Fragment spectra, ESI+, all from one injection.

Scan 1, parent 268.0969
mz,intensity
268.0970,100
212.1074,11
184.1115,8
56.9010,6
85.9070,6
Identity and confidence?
Composition C16H14NO3+; not identified further. Retention 6.4 min.
Peak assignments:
  268.0970: C16H14NO3+ (precursor)
  212.1074: C14H14NO+ (loss of C2O2)
  184.1115: C13H14N+ (loss of C3O3)
Possible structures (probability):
  Coumarin 343, O=C(O)c1cc2cc3c4c(c2oc1=O)CCCN4CCC3 as [M+H-H2O]+: 30%
  Cc1cc2oc(=O)ccc2c2c(=O)c3c([nH]c12)CCC3 as [M+H]+: 7%
  something else: 63%

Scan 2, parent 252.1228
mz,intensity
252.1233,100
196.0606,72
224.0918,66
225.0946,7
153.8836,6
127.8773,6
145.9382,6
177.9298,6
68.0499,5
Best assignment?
[M+H]+ of C13H17NO4, probably CCOC(=O)c1cc(C(=O)OCC)c(C)nc1C. Retention 5.1 min.
Peak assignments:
  252.1233: C13H18NO4+ (precursor)
  224.0918: C11H14NO4+ (loss of C2H4)
  196.0606: C9H10NO4+ (loss of C4H8)
  68.0499: C4H6N+ (loss of C9H12O4)
Possible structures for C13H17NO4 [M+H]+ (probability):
  CCOC(=O)c1cc(C(=O)OCC)c(C)nc1C: 72%
  something else: 28%

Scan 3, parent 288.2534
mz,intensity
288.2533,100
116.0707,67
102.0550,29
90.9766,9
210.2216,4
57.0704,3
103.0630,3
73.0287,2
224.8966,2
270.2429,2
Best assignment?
[M+H]+ of C16H33NO3; probably 2-(dodecylamino)-3-hydroxybutanoic acid, CCCCCCCCCCCCNC(C(=O)O)C(C)O or a near isomer. Retention 5.2 min.
Peak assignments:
  288.2533: C16H34NO3+ (precursor)
  210.2216: C14H28N+ (loss of C2H6O3)
  116.0707: C5H10NO2+ (loss of C11H24O)
  102.0550: C4H8NO2+ (loss of C12H26O)
  57.0704: C4H9+
Possible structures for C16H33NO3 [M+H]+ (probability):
  2-(dodecylamino)-3-hydroxybutanoic acid, CCCCCCCCCCCCNC(C(=O)O)C(C)O: 35%
  3-[2-hydroxydodecyl(methyl)amino]propanoic acid, CCCCCCCCCCC(O)CN(C)CCC(=O)O: 6%
  something else: 59%

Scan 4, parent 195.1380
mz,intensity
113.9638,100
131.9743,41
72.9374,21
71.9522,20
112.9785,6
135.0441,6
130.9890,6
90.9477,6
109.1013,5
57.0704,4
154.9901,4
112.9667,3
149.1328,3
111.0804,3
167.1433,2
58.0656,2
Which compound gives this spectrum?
Likely formula C12H18O2 ([M+H]+, ion C12H19O2+). Some main peaks are unassigned, so the spectrum may be mixed. Retention 4.8 min.

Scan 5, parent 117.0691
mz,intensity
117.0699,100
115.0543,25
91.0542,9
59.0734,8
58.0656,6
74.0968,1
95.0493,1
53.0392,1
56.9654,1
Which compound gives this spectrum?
Composition C9H9+; not identified further. Retention 4.4 min.

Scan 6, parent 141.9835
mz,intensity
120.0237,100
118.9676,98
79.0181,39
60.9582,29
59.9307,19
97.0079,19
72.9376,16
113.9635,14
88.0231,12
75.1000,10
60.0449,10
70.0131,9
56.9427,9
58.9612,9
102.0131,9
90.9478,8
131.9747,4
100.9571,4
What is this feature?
Formula: undetermined. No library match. Retention 5.2 min.

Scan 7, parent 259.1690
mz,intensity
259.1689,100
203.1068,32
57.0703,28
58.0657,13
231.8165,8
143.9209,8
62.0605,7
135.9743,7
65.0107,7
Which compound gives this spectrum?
Tentative composition C17H23O2+. This scan alone may not settle the call. Retention 6.0 min.
Peak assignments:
  259.1689: C17H23O2+ (precursor)
  203.1068: C13H15O2+ (loss of C4H8)
  57.0703: C4H9+

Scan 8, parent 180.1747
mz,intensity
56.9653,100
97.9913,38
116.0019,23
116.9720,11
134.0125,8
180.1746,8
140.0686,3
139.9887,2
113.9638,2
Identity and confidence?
Tentative composition C12H22N+. Another ion of the same compound would help confirm this. Some main peaks are unassigned, so the spectrum may be mixed. Retention 4.3 min.

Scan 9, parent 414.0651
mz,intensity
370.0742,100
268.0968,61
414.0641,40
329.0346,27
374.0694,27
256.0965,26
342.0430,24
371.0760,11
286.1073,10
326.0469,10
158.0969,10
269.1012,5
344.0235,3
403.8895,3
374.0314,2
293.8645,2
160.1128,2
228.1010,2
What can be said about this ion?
Mass differences fit CO2 to 370.0742. Tentative formulas, best first: C20H16NO7S+ (score 0.80, explains 84%). Assuming C20H16NO7S+: peaks explained: 370.0742 C19H16NO5S+, 342.0430 C17H12NO5S+, 326.0469 C17H12NO4S+, 268.0968 C16H14NO3+. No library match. Retention 5.4 min.

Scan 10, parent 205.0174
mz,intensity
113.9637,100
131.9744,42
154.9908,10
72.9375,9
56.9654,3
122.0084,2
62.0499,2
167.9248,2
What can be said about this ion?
Reads as inorganic or metal-containing ion. Retention 5.5 min.

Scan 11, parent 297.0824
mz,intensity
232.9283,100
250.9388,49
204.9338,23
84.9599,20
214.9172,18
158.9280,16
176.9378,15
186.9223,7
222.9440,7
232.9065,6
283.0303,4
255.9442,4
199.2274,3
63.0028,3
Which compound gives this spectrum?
Likely iron adduct ion: FeC10H25O4S+. Retention 5.9 min.

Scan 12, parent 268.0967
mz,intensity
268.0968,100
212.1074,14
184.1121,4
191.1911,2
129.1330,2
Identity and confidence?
Composition C16H14NO3+; not identified further. Retention 4.8 min.
Peak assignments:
  268.0968: C16H14NO3+ (precursor)
  212.1074: C14H14NO+ (loss of C2O2)
  184.1121: C13H14N+ (loss of C3O3)
Possible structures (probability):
  Coumarin 343, O=C(O)c1cc2cc3c4c(c2oc1=O)CCCN4CCC3 as [M+H-H2O]+: 30%
  1-(4-methoxyphenyl)-4-phenylazetidine-2,3-dione, COc1ccc(N2C(=O)C(=O)C2c2ccccc2)cc1 as [M+H]+: 3%
  something else: 67%

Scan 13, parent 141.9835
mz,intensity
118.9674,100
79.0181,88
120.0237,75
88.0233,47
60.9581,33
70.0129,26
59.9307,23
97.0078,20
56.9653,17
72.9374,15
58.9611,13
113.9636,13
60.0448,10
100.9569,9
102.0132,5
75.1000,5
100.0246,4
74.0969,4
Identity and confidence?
Formula: undetermined. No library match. Retention 5.7 min.

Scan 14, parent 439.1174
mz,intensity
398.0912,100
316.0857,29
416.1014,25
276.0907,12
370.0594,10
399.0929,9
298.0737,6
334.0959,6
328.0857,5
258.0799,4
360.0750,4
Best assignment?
Tentative formulas, best first: C19H23N2O8S+ (score 0.45, explains 74%). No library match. Retention 5.4 min.

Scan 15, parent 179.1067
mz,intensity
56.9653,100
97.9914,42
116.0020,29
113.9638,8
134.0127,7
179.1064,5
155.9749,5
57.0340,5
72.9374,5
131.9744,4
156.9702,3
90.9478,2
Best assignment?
Tentative composition C11H15O2+. The call may need more than this one scan. Some main peaks are unassigned, so the spectrum may be mixed. Retention 5.1 min.

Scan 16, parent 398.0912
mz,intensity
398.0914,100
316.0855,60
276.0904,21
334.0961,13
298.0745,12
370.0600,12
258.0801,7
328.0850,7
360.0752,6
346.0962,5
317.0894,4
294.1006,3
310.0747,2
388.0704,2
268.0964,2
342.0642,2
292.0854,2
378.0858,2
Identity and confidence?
Mass differences fit C2H4 to 370.0600. Tentative formulas, best first: C17H20NO8S+ (score 0.88, explains 92%). Assuming C17H20NO8S+: main product ions: 370.0600 C15H16NO8S+, 360.0752 C14H18NO8S+, 328.0850 C14H18NO6S+, 316.0855 C13H18NO6S+, 310.0747 C14H16NO5S+, 298.0745 C13H16NO5S+, 258.0801 C11H16NO4S+. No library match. Retention 5.3 min.

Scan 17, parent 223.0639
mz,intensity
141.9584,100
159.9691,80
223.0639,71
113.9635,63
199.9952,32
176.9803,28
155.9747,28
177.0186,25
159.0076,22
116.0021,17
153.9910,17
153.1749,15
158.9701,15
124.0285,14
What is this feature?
Reads as inorganic or metal-containing ion. This scan alone may not settle the call. Retention 5.9 min.

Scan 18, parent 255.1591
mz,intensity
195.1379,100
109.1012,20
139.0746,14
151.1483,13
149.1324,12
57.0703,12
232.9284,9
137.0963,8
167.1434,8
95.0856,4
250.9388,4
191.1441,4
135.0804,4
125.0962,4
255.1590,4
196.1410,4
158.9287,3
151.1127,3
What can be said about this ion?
Likely formula C14H22O4 ([M+H]+, ion C14H23O4+). Retention 4.8 min.
Peak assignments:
  255.1590: C14H23O4+ (precursor)
  195.1379: C12H19O2+ (loss of C2H4O2)
  191.1441: C13H19O+ (loss of CH2O2 + H2O)
  167.1434: C11H19O+ (loss of C3H4O3)
  151.1483: C11H19+ (loss of C3H4O4)
  149.1324: C11H17+ (loss of C3H6O4)
  139.0746: C8H11O2+ (loss of C6H12O2)
  137.0963: C9H13O+ (loss of C5H10O3)
  135.0804: C9H11O+ (loss of C5H12O3)
  109.1012: C8H13+ (loss of C6H10O4)
  95.0856: C7H11+ (loss of C7H12O4)
  57.0703: C4H9+ (loss of C10H14O4)

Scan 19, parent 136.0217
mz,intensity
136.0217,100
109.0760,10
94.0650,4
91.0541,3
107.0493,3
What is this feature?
Tentative composition C7H6NS+. Retention 5.0 min.

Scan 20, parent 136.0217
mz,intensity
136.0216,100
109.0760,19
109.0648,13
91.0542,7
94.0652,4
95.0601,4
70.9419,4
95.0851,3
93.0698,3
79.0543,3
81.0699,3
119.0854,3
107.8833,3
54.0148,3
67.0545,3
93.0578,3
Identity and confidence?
Reads as inorganic or metal-containing ion. This scan alone may not settle the call. Retention 6.1 min.

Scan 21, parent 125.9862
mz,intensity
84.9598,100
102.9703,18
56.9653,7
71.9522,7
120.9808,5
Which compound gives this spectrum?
Likely calcium adduct ion: CaC3H4NO2+. Retention 4.5 min.

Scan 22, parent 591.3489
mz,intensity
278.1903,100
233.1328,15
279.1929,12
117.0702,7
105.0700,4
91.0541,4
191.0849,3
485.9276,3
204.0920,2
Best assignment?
Tentative formulas, best first: C28H51N2O11+ (score 0.25, explains 82%). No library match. Retention 4.4 min.

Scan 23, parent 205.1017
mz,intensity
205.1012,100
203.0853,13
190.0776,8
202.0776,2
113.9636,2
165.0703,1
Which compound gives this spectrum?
Composition C16H13+; not identified further. Retention 4.4 min.

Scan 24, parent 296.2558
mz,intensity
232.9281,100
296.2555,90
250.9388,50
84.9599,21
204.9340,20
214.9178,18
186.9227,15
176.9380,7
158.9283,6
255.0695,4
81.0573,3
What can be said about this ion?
Reads as inorganic or metal-containing ion. Retention 5.0 min.

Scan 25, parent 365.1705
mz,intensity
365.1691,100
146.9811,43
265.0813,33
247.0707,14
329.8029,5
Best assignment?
Likely formula C14H31O7P ([M+Na]+, ion C14H31NaO7P+). Retention 4.7 min.
Peak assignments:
  365.1691: C14H31NaO7P+ (precursor)
  265.0813: C8H19NaO6P+ (loss of C6H12O)
  247.0707: C8H17NaO5P+ (loss of C6H14O2)
  146.9811: C2H5NaO4P+
Possible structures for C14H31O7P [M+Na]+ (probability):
  bis(2-butoxyethyl) 2-hydroxyethyl phosphate, CCCCOCCOP(=O)(OCCO)OCCOCCCC: 45%
  something else: 55%

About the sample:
Acquired on: Q Exactive
Preparation in this study: Sigma standard mixtures with sulfadimethoxine as internal standard; C18 reversed-phase UHPLC on Thermo Q Exactive, LC-MS/MS, 5 µL injection.
This injection: material: six-compound sulfonamide standard mix (sulfamethizole, sulfachloropyridazine, sulfadimethoxine and others); method: C18 reversed-phase UHPLC, Q Exactive, LC-MS/MS; run type: standard
Title: ONR - Primary - Standards
